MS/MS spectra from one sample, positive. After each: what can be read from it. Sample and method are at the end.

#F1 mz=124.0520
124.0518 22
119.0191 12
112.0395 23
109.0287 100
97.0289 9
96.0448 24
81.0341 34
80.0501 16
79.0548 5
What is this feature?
Fragments with one fitting formula: 109.0287 C6H5O2+, 97.0289 C5H5O2+, 96.0448 C5H6NO+, 80.0501 C5H6N+. Collision energy 27.5.

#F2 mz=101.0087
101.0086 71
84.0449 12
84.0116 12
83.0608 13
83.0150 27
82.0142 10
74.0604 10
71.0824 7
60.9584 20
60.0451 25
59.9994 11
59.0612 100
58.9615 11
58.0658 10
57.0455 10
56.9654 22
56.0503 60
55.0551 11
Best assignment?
Mass differences fit C3H6 to 58.9615. Collision energy 27.5.

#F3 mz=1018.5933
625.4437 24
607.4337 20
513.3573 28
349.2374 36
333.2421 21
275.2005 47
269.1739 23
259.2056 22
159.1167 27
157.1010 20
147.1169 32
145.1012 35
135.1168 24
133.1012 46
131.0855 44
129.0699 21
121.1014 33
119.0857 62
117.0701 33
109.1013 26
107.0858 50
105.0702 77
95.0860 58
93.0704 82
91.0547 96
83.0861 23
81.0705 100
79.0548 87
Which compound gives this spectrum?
Ion formula probably C51H88NO19+. Estimated probability 0.56. Collision energy 27.5.
Assigned peaks: 79.0548 = C6H7+; 81.0705 = C6H9+; 83.0861 = C6H11+; 91.0547 = C7H7+; 93.0704 = C7H9+; 95.0860 = C7H11+; 105.0702 = C8H9+; 107.0858 = C8H11+; 109.1013 = C8H13+; 117.0701 = C9H9+; 119.0857 = C9H11+; 121.1014 = C9H13+; 129.0699 = C10H9+; 131.0855 = C10H11+; 133.1012 = C10H13+; 135.1168 = C10H15+; 145.1012 = C11H13+; 147.1169 = C11H15+; 157.1010 = C12H13+; 159.1167 = C12H15+; 259.2056 = C18H27O+; 275.2005 = C18H27O2+; 333.2421 = C21H33O3+; 349.2374 = C21H33O4+; 513.3573 = C32H49O5+

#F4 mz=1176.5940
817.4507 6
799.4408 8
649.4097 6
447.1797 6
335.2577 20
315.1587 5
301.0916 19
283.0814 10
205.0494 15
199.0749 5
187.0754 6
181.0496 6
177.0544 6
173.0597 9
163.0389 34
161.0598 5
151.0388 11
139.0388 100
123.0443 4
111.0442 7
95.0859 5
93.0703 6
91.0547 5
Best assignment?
Fragments with one fitting formula: 139.0388 C7H7O3+, 111.0442 C6H7O2+, 95.0859 C7H11+, 93.0703 C7H9+, 91.0547 C7H7+. Collision energy 27.5.

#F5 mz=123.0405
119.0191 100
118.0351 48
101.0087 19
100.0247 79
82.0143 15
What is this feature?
Likely magnesium adduct ion: MgC4H7N2O+. Estimated probability 0.82. Collision energy 27.5.

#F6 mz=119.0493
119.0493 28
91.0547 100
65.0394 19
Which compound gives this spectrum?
Ion formula C8H7O+; adduct and structure open. Estimated probability 1.00. Collision energy 27.5.
Candidates, with the chance of each: Phenylacetic acid, O=C(O)Cc1ccccc1 as [M+H-H2O]+, p=30%; 4-ethenylidenecyclohexa-2,5-dien-1-one, C=C=C1C=CC(=O)C=C1 as [M+H]+, p=4%; none of these, p=66%
Assigned peaks: 65.0394 = C5H5+ (loss of C3H2O); 91.0547 = C7H7+ (loss of CO); 119.0493 = C8H7O+ precursor

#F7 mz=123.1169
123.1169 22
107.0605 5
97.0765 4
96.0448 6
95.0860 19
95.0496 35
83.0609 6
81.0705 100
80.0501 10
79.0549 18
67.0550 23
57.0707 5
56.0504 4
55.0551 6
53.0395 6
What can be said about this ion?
Ion formula probably C9H15+. The call may need more than this one scan. Estimated probability 0.83. Collision energy 27.5.
Assigned peaks: 53.0395 = C4H5+ (loss of C5H10); 55.0551 = C4H7+ (loss of C5H8); 57.0707 = C4H9+ (loss of C5H6); 67.0550 = C5H7+ (loss of C4H8); 79.0549 = C6H7+ (loss of C3H8); 81.0705 = C6H9+ (loss of C3H6); 95.0860 = C7H11+ (loss of C2H4); 123.1169 = C9H15+ precursor

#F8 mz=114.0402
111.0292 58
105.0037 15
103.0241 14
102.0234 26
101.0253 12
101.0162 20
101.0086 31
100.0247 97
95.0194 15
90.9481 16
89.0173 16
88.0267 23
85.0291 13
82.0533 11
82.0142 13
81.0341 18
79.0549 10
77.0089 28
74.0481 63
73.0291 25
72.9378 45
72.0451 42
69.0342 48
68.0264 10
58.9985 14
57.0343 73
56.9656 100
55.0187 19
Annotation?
Mass differences fit CH4O to 82.0142. Collision energy 27.5.

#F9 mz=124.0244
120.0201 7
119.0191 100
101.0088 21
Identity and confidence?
Likely magnesium adduct ion: MgC4H6NO2+. Estimated probability 0.91. Collision energy 27.5.

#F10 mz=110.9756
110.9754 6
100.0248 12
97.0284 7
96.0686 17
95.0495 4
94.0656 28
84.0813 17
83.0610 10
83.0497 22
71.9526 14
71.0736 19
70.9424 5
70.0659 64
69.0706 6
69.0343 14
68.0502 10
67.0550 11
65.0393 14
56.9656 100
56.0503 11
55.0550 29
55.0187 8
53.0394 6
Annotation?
Unknown. Collision energy 27.5.

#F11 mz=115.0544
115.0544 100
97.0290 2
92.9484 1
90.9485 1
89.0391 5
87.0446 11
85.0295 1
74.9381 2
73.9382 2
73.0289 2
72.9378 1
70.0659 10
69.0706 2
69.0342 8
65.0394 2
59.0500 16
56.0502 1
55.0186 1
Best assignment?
Fragments with one fitting formula: 89.0391 C7H5+. Collision energy 27.5.

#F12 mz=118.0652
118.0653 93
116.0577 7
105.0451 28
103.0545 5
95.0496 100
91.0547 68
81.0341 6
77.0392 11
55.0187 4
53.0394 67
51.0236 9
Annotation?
Ion formula probably C8H8N+. Estimated probability 0.64. Collision energy 27.5.
Assigned peaks: 51.0236 = C4H3+ (loss of C4H5N); 53.0394 = C4H5+ (loss of C4H3N); 77.0392 = C6H5+ (loss of C2H3N); 91.0547 = C7H7+ (loss of HCN); 118.0653 = C8H8N+ precursor

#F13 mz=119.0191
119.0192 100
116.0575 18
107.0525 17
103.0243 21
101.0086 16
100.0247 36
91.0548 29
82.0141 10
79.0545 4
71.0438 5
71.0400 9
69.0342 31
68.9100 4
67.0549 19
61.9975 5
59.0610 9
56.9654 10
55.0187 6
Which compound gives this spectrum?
Mass differences fit H2O to 101.0086. Collision energy 27.5.

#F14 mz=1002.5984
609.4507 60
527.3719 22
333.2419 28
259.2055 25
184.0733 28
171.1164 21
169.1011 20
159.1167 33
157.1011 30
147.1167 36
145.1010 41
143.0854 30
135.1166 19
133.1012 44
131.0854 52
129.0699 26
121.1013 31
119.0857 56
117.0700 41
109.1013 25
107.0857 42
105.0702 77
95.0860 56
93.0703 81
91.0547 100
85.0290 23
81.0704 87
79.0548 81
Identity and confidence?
Ion formula probably C51H88NO18+. Estimated probability 0.63. Collision energy 27.5.
Assigned peaks: 79.0548 = C6H7+; 81.0704 = C6H9+; 85.0290 = C4H5O2+; 91.0547 = C7H7+; 93.0703 = C7H9+; 95.0860 = C7H11+; 105.0702 = C8H9+; 107.0857 = C8H11+; 109.1013 = C8H13+; 117.0700 = C9H9+; 119.0857 = C9H11+; 121.1013 = C9H13+; 129.0699 = C10H9+; 131.0854 = C10H11+; 133.1012 = C10H13+; 135.1166 = C10H15+; 143.0854 = C11H11+; 145.1010 = C11H13+; 147.1167 = C11H15+; 157.1011 = C12H13+; 159.1167 = C12H15+; 169.1011 = C13H13+; 171.1164 = C13H15+; 184.0733 = C9H12O4+•; 259.2055 = C18H27O+; 333.2419 = C21H33O3+; 609.4507 = C39H61O5+

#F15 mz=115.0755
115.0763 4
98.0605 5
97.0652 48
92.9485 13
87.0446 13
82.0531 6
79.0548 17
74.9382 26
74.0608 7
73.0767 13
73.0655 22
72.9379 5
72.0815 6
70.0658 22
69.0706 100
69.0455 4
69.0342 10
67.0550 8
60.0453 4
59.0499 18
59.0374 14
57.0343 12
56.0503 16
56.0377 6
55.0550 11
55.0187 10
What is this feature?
Mass differences fit H2O to 97.0652, 2 H2O to 79.0548, C2H2O to 73.0655, CH2O2 to 69.0706. Fragments with one fitting formula: 97.0652 C6H9O+, 87.0446 C4H7O2+. Collision energy 27.5.

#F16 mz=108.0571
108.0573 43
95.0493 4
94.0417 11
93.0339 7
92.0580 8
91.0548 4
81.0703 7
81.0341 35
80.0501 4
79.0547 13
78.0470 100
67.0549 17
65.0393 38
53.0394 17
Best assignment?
Mass differences fit CH2O to 78.0470. Fragments with one fitting formula: 93.0339 C6H5O+, 81.0341 C5H5O+, 79.0547 C6H7+. Collision energy 27.5.

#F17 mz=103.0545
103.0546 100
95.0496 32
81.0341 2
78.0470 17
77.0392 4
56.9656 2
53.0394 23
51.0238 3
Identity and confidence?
Ion formula probably C8H7+. The call may need more than this one scan. Estimated probability 0.78. Collision energy 27.5.
Assigned peaks: 51.0238 = C4H3+ (loss of C4H4); 53.0394 = C4H5+ (loss of C4H2); 77.0392 = C6H5+ (loss of C2H2); 78.0470 = C6H6+•; 103.0546 = C8H7+ precursor

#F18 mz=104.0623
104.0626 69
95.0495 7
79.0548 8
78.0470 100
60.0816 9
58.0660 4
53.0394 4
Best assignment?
Unknown. Collision energy 27.5.

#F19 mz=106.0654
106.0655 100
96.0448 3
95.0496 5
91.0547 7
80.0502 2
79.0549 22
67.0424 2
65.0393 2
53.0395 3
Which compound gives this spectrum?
Ion C7H8N+, likely [M+H]+ of C7H7N; structure open. Estimated probability 0.79. Collision energy 27.5.
Assigned peaks: 53.0395 = C4H5+ (loss of C3H3N); 65.0393 = C5H5+ (loss of C2H3N); 79.0549 = C6H7+ (loss of HCN); 80.0502 = C5H6N+ (loss of C2H2); 106.0655 = C7H8N+ precursor

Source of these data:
Study organism: Cinnamomum camphora
Acquired on: Q Exactive
Study: Reference metabolome of Cinnamomum camphora, several tissues, redundant spectra removed
